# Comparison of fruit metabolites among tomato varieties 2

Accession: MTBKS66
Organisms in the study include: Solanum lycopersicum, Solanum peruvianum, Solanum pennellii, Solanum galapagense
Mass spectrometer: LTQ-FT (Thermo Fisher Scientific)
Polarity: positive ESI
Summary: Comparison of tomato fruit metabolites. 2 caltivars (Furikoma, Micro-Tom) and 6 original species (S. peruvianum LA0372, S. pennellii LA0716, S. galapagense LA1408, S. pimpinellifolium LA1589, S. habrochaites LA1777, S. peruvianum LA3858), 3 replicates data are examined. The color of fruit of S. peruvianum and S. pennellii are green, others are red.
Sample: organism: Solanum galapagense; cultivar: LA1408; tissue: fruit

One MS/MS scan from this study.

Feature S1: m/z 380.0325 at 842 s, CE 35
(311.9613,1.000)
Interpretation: Likely inorganic or metal-containing ion. A better scan would help confirm this.
